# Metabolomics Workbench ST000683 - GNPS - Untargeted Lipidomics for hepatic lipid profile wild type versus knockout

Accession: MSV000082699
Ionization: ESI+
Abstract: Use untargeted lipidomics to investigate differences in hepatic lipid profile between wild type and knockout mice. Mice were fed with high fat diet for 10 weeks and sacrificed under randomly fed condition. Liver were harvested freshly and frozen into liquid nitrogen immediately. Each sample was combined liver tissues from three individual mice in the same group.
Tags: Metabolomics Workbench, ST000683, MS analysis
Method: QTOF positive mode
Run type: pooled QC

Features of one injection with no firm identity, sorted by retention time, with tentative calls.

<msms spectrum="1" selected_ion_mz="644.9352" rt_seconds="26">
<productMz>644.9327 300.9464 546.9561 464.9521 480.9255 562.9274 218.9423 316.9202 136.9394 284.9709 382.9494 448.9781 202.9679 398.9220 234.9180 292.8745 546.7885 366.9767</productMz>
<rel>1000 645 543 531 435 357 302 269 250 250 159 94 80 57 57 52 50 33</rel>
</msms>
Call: Likely inorganic or metal-containing ion. Estimated probability 0.80.

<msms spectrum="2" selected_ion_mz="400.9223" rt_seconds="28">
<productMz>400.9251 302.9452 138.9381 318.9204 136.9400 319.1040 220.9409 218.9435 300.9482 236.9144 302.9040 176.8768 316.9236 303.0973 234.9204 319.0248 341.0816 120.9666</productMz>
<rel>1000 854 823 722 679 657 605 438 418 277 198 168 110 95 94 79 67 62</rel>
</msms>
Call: Likely inorganic or metal-containing ion. Estimated probability 0.80.

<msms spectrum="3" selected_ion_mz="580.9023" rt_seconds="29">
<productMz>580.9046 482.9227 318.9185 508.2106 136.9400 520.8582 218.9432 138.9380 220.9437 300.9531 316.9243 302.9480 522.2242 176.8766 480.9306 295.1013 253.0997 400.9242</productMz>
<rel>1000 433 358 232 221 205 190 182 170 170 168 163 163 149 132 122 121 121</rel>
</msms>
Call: Likely inorganic or metal-containing ion. Estimated probability 0.80.

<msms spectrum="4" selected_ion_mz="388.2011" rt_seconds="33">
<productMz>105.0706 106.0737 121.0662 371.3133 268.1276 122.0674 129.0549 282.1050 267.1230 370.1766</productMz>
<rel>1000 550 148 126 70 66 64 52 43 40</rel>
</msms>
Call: By mass alone: 129.0549 C6H9O3+, 105.0706 C8H9+.

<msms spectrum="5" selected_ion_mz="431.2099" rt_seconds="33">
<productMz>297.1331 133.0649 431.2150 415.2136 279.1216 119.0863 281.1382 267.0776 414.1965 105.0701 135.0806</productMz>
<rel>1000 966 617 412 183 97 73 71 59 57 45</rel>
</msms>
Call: By mass alone: 119.0863 C9H11+, 105.0701 C8H9+. Tentative formulas, best first: C22H28FN4O4+ (80% of fragment height).

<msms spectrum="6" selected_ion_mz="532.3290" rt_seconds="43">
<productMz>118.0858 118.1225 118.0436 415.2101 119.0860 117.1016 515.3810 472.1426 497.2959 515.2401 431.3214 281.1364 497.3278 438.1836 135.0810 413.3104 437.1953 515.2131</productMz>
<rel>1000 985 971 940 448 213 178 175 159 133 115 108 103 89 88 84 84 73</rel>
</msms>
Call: By mass alone: 135.0810 C9H11O+, 119.0860 C9H11+, 118.1225 C6H16NO+, 118.0858 C5H12NO2+, 117.1016 C5H13N2O+.

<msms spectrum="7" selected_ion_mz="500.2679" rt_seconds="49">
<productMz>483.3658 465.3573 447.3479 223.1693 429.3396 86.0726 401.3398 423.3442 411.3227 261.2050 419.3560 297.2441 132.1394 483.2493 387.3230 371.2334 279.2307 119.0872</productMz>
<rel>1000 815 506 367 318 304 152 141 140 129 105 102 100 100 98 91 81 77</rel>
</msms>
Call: Unknown.

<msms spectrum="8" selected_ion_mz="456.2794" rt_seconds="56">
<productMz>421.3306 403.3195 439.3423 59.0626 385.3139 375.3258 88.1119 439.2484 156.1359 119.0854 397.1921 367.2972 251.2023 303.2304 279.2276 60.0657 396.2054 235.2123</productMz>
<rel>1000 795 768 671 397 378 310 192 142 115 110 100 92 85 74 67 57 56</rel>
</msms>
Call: By mass alone: 119.0854 C9H11+, 88.1119 C5H14N+.
